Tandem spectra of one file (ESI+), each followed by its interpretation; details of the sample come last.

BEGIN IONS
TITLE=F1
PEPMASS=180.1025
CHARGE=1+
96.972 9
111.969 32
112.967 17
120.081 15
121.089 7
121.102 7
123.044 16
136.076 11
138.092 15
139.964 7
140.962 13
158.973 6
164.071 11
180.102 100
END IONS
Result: The ion is C10H14NO2+. Elutes at 180 s.

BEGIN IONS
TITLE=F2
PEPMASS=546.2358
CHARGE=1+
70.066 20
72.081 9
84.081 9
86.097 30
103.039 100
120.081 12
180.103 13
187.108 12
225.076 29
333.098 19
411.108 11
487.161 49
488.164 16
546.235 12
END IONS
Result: By mass alone: 120.081 C8H10N+, 103.039 C4H7O3+, 86.097 C5H12N+, 84.081 C5H10N+, 72.081 C4H10N+, 70.066 C4H8N+. Often a marker: 86.097 (leucine or isoleucine immonium), 70.066 (proline immonium); isomers are possible. Elutes at 173 s.

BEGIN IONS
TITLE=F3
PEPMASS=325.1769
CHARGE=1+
55.055 1
83.086 2
126.092 5 C7H12NO+
136.076 11 C8H10NO+
164.071 100 C9H10NO2+
165.074 11
182.082 64 C9H12NO3+
183.085 7
END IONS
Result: Tentative composition C16H25N2O5+. Another ion of the same compound would help confirm this. Confidence 0.76. Elutes at 174 s.

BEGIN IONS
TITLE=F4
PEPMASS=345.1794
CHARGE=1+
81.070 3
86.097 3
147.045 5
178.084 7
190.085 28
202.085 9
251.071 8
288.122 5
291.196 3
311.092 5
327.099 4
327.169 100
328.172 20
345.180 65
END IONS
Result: Neutral losses: H2O to 327.169. Tentative formulas, best first: C17H26N2NaO4+ (score 0.21, explains 69%). Elutes at 185 s.

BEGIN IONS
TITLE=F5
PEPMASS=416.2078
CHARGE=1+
73.029 17 C3H5O2+
107.049 17 C7H7O+
121.029 14 C7H5O2+
165.055 100 C9H9O3+
166.058 11
207.066 51 C11H11O4+
208.069 6
211.076 7 C14H11O2+
251.092 53 C13H15O5+
252.095 8
271.097 6 C16H15O4+
357.134 74 C20H21O6+
358.137 20
416.207 15 precursor
END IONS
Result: Tentative composition C23H30NO6+. Confidence 0.55. Elutes at 183 s.

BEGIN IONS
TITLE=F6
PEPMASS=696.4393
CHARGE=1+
70.066 3
72.081 3
73.065 2
86.097 3
87.044 18 C4H7O2+
89.060 100 C4H9O2+
90.063 4
117.091 2
131.071 4
133.086 56 C6H13O3+
134.090 4
136.076 3
175.097 3
177.113 12 C8H17O4+
END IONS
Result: Likely HO-PEG15-OH, OCCOCCOCCOCCOCCOCCOCCOCCOCCOCCOCCOCCOCCOCCOCCO (C30H62O16, [M+NH4]+). Class: Organooxygen compounds. Confidence 0.89. Elutes at 174 s.
Chance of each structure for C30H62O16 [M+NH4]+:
0.89 HO-PEG15-OH, OCCOCCOCCOCCOCCOCCOCCOCCOCCOCCOCCOCCOCCOCCOCCO
0.11 other

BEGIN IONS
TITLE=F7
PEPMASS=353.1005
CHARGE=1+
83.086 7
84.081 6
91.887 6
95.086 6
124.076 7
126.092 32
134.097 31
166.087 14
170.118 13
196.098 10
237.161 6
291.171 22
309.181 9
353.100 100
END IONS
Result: By mass alone: 170.118 C9H16NO2+, 134.097 C9H12N+, 126.092 C7H12NO+, 124.076 C7H10NO+, 95.086 C7H11+, 84.081 C5H10N+, 83.086 C6H11+. Often a marker: 84.081 (lysine or pipecolate immonium); isomers are possible. Elutes at 182 s.

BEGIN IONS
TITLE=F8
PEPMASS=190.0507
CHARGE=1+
97.102 9
101.060 4
105.963 28
125.097 6
128.020 3
144.045 5 C9H6NO+
145.102 4
146.061 4 C9H8NO+
149.953 9
162.055 100 C9H8NO2+
163.059 9
167.964 3
174.056 3
190.051 81 precursor
END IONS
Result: [M+H]+ of C10H7NO3; a weak lead is Kynurenic acid, O=C(O)c1cc(=O)c2ccccc2[nH]1 or something close to it. Class: Quinolines and derivatives. Confidence 0.52. Elutes at 182 s.
Chance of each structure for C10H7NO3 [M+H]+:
0.26 Kynurenic acid, O=C(O)c1cc(=O)c2ccccc2[nH]1
0.05 8-hydroxy-2-quinolinecarboxylic acid, O=C(O)c1ccc2cccc(O)c2n1
0.69 other

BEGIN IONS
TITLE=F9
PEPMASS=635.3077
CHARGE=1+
70.066 5 C4H8N+
86.097 7 C5H12N+
87.044 9 C4H7O2+
89.060 33
120.081 4
133.087 18
177.113 3
180.103 8 C10H14NO2+
195.124 2
239.149 3
283.176 3
329.151 2
343.166 100 C19H23N2O4+
344.173 63 C19H24N2O4+•
END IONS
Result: Tentative composition C34H43N4O8+. This spectrum alone may not be enough to confirm it. Confidence 0.62. Elutes at 190 s.

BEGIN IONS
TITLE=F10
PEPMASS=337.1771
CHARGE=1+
124.076 10 C7H10NO+
126.092 4 C7H12NO+
136.076 9 C8H10NO+
150.092 9 C9H12NO+
152.071 5 C8H10NO2+
154.087 6 C8H12NO2+
164.071 100 C9H10NO2+
165.074 11
168.048 4
180.066 3
182.082 82 C9H12NO3+
183.085 9
214.108 5 C10H16NO4+
289.155 4
END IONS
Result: Ion C17H25N2O5+, likely [M+H]+ of C17H24N2O5; structure open. A better scan would help confirm this. Confidence 0.73. Elutes at 174 s.

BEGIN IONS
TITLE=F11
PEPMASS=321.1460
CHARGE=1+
108.081 12 C7H10N+
126.092 10 C7H12NO+
133.065 35 C9H9O+
137.060 17 C8H9O2+
168.102 11 C9H14NO2+
173.097 11 C12H13O+
180.103 15 C10H14NO2+
196.098 38 C10H14NO3+
243.113 17 C14H15N2O2+
257.129 16 C15H17N2O2+
258.113 29 C15H16NO3+
285.124 100 C16H17N2O3+
286.127 21
303.135 25 C16H19N2O4+
END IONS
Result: Tentative composition C16H21N2O5+. Confidence 0.81. Elutes at 179 s.

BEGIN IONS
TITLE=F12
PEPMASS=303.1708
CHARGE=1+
86.097 5 C5H12N+
104.053 4
119.086 6 C9H11+
124.076 23 C7H10NO+
132.102 5 C6H14NO2+
136.076 4
138.092 3
146.064 3
164.071 16 C9H10NO2+
174.067 3
180.103 100 C10H14NO2+
181.106 10
182.082 5 C9H12NO3+
303.171 5 precursor
END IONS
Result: Tentative composition C17H23N2O3+. Confidence 0.53. Elutes at 175 s.

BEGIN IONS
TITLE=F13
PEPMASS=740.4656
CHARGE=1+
70.066 3
72.081 2
73.065 2
84.081 2
86.097 3
87.044 18 C4H7O2+
89.060 100 C4H9O2+
90.063 3
117.092 2
131.071 5 C6H11O3+
133.086 49 C6H13O3+
134.090 3
175.097 2
177.113 10 C8H17O4+
END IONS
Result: Likely HO-PEG16-OH, OCCOCCOCCOCCOCCOCCOCCOCCOCCOCCOCCOCCOCCOCCOCCOCCO (C32H66O17, [M+NH4]+). Class: Organooxygen compounds. Confidence 0.84. Elutes at 176 s.
Chance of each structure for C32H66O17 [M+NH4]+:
0.84 HO-PEG16-OH, OCCOCCOCCOCCOCCOCCOCCOCCOCCOCCOCCOCCOCCOCCOCCOCCO
0.16 other

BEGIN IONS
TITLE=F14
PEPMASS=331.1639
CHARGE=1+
81.070 4 C6H9+
86.097 24 C5H12N+
95.049 4 C6H7O+
123.044 5 C7H7O2+
130.066 9 C9H8N+
146.118 9 C7H16NO2+
147.045 6 C9H7O2+
149.060 7 C9H9O2+
157.134 15 C8H17N2O+
174.092 4 C11H12NO+
206.079 6 C9H13NNaO3+
208.098 7 C11H14NO3+
255.113 4
331.164 100 precursor
END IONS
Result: Tentative composition C16H24N2NaO4+. A better scan would help confirm this. Confidence 0.75. Elutes at 182 s.

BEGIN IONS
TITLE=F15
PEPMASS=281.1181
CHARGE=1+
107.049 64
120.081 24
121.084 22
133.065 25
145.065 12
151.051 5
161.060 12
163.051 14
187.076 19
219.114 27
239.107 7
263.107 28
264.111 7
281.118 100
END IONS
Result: Neutral losses: H2O to 263.107, C2H2O to 239.107. By mass alone: 120.081 C8H10N+, 107.049 C7H7O+. Often a marker: 120.081 (phenylalanine immonium); isomers are possible. Elutes at 183 s.

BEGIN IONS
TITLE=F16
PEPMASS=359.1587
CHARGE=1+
86.097 35 C5H12N+
87.100 4
126.092 10 C7H12NO+
146.058 3 C7H9NNaO+
148.074 3 C7H11NNaO+
199.181 13
204.064 39 C9H11NNaO3+
205.067 4
206.043 9 C8H9NNaO4+
218.079 5 C10H13NNaO3+
221.067 3
227.176 5
327.131 3
359.159 100 precursor
END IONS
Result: Tentative composition C17H24N2NaO5+. Confidence 0.59. Elutes at 176 s.

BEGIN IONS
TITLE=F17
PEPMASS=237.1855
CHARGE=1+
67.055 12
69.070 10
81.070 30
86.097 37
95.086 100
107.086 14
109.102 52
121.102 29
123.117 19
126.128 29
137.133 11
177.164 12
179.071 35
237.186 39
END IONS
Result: Neutral losses: C2H4O2 to 177.164. By mass alone: 137.133 C10H17+, 123.117 C9H15+, 121.102 C9H13+, 109.102 C8H13+, 107.086 C8H11+, 95.086 C7H11+, 86.097 C5H12N+, 81.070 C6H9+, 69.070 C5H9+, 67.055 C5H7+. Often a marker: 86.097 (leucine or isoleucine immonium); isomers are possible. Elutes at 190 s.

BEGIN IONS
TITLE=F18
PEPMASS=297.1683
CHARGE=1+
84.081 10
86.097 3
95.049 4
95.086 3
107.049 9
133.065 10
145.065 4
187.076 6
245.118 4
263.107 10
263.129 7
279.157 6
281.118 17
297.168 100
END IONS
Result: Neutral losses: H2O to 279.157. By mass alone: 107.049 C7H7O+, 95.086 C7H11+, 95.049 C6H7O+, 86.097 C5H12N+, 84.081 C5H10N+. Often a marker: 86.097 (leucine or isoleucine immonium), 84.081 (lysine or pipecolate immonium); isomers are possible. Elutes at 184 s.

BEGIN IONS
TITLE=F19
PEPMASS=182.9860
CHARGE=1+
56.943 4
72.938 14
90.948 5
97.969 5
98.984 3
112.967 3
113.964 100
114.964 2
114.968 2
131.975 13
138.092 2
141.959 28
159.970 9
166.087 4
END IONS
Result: Reads as inorganic or metal-containing ion. Confidence 0.80. Elutes at 181 s.

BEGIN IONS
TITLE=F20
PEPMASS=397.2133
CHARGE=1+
55.055 4 C4H7+
70.066 2
72.081 2
83.086 7 C6H11+
86.097 2
116.071 1
126.092 11 C7H12NO+
150.092 3
170.118 2
212.108 2
272.129 100 C16H18NO3+
273.133 19
353.209 1
397.215 4 precursor
END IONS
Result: Tentative composition C23H29N2O4+. Confidence 0.67. Elutes at 183 s.

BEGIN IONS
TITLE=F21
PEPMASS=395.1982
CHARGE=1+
70.066 8 C4H8N+
84.081 5 C5H10N+
86.097 4 C5H12N+
120.081 7 C8H10N+
124.076 5 C7H10NO+
166.087 4
180.103 4 C10H14NO2+
212.108 3
226.123 4
236.038 3
271.121 100 C16H17NO3+•
272.127 31
273.132 6
395.198 24 precursor
END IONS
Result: Tentative composition C23H27N2O4+. A better scan would help confirm this. Confidence 0.76. Elutes at 177 s.

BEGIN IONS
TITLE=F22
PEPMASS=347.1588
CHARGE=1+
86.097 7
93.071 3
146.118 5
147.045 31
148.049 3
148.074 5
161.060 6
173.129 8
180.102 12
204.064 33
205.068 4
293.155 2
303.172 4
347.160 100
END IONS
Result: By mass alone: 173.129 C8H17N2O2+, 146.118 C7H16NO2+, 93.071 C7H9+, 86.097 C5H12N+. Often a marker: 86.097 (leucine or isoleucine immonium); isomers are possible. Tentative formulas, best first: C16H24N2NaO5+ (score 0.11, explains 85%). Elutes at 177 s.

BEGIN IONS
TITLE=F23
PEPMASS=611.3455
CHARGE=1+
70.066 24 C4H8N+
72.081 10 C4H10N+
86.097 23 C5H12N+
120.081 10 C8H10N+
124.076 18 C7H10NO+
126.092 16 C7H12NO+
142.087 12 C7H12NO2+
166.087 22 C9H12NO2+
180.102 33 C10H14NO2+
344.171 9 C16H26NO7+
345.182 100 C19H25N2O4+
346.185 25
470.266 26 C26H36N3O5+
611.344 10 precursor
END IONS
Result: Ion C33H47N4O7+, likely [M+H]+ of C33H46N4O7; structure open. Confidence 0.79. Elutes at 189 s.

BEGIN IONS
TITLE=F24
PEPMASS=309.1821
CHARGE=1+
55.055 20 C4H7+
83.086 32 C6H11+
107.049 12 C7H7O+
126.092 100 C7H12NO+
127.095 9
138.092 6 C8H12NO+
166.087 42 C9H12NO2+
167.090 6
168.102 5 C9H14NO2+
184.098 10 C9H14NO3+
188.071 19
291.171 51 C16H23N2O3+
292.175 12
309.182 7 precursor
END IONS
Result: Tentative composition C16H25N2O4+. Another ion of the same compound would help confirm this. Confidence 0.62. Elutes at 181 s.

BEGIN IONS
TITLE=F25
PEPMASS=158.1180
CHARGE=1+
55.055 82 C4H7+
55.935 8
70.065 8 C4H8N+
83.086 98 C6H11+
97.008 11
98.097 100 C6H12N+
106.992 37
113.096 25 C7H13O+
113.964 38
125.003 27
126.092 56 C7H12NO+
128.951 14
131.975 9
158.118 53 precursor
END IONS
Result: Ion C8H16NO2+, likely [M+H]+ of C8H15NO2; structure open. Confidence 0.85. Elutes at 173 s.

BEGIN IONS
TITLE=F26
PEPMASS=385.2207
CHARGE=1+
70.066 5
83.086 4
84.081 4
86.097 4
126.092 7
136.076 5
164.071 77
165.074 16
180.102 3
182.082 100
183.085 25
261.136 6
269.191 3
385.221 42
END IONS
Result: Tentative composition C18H34NaO7+. Another ion of the same compound would help confirm this. Much of the strong signal is not assigned to this ion. Elutes at 186 s.

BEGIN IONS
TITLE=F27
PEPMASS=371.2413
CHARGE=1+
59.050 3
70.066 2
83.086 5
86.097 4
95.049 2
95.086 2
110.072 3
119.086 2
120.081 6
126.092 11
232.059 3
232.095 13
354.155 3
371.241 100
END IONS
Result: By mass alone: 126.092 C7H12NO+, 120.081 C8H10N+, 119.086 C9H11+, 110.072 C5H8N3+, 95.086 C7H11+, 95.049 C6H7O+, 86.097 C5H12N+, 83.086 C6H11+, 70.066 C4H8N+, 59.050 C3H7O+. Often a marker: 120.081 (phenylalanine immonium), 110.072 (histidine immonium), 86.097 (leucine or isoleucine immonium); isomers are possible. Elutes at 190 s.

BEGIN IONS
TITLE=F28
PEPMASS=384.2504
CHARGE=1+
70.066 1
83.086 2
84.081 1
86.097 1
126.092 4 C7H12NO+
136.076 4
164.071 72 C9H10NO2+
165.074 6
182.082 100 C9H12NO3+
183.085 12
226.046 2
259.145 3
261.136 1
345.179 1
END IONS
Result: Tentative composition C19H34N3O5+. A better scan would help confirm this. Confidence 0.76. Elutes at 187 s.

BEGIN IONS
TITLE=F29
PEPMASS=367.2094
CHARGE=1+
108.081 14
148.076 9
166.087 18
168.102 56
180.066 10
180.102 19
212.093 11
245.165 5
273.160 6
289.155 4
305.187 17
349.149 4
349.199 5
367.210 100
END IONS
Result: Tentative composition C18H32NaO6+. Another ion of the same compound would help confirm this. Much of the strong signal is not assigned to this ion. Elutes at 189 s.

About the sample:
Organism or sample type: Homo sapiens
Instrument: Q Exactive
Run details: extract: methanol-water (1:1); treatment: omnivore diet; method: Q Exactive, C18 reverse phase, positive mode; material: feces; material form: aqueous
Data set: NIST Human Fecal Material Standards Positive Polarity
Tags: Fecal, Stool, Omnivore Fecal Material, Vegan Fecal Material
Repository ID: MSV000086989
